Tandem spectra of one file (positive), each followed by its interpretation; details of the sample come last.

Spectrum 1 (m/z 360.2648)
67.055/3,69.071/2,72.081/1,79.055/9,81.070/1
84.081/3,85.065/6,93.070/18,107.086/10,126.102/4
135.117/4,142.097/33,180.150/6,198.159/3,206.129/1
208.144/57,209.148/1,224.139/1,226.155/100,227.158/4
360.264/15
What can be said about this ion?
Small ions: 142.097 C6H12N3O+, 107.086 C8H11+, 93.070 C7H9+, 85.065 C5H9O+, 79.055 C6H7+. No confident formula. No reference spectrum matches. RT = 287 s

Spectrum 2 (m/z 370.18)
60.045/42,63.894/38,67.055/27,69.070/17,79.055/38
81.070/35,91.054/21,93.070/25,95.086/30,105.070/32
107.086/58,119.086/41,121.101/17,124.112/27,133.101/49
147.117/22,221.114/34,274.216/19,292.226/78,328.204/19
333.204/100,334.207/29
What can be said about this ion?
Small ions: 147.117 C11H15+, 133.101 C10H13+, 124.112 C8H14N+, 121.101 C9H13+, 119.086 C9H11+, 107.086 C8H11+, 105.070 C8H9+, 95.086 C7H11+, 93.070 C7H9+, 91.054 C7H7+, 81.070 C6H9+, 79.055 C6H7+, 69.070 C5H9+, 67.055 C5H7+, 60.045 C2H6NO+. Commonly read as 91.054 (benzyl or tropylium), though other structures fit. No confident formula. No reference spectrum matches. RT = 289 s

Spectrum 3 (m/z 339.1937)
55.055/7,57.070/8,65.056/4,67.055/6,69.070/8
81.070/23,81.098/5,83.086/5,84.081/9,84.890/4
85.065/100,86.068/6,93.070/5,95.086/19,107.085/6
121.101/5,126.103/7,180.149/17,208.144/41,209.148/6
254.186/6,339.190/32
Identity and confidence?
Small ions: 121.101 C9H13+, 107.085 C8H11+, 95.086 C7H11+, 93.070 C7H9+, 85.065 C5H9O+, 84.081 C5H10N+, 83.086 C6H11+, 81.070 C6H9+, 69.070 C5H9+, 67.055 C5H7+, 57.070 C4H9+, 55.055 C4H7+. No confident formula. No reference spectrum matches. RT = 297 s

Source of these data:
Organism: Euphorbiaceae
Instrument: Q-Exactive Plus
Preparation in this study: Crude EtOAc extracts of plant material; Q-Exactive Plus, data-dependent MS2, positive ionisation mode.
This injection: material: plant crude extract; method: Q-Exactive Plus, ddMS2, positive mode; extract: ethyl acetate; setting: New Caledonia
Title: New Caledonian Euphorbiaceae part1
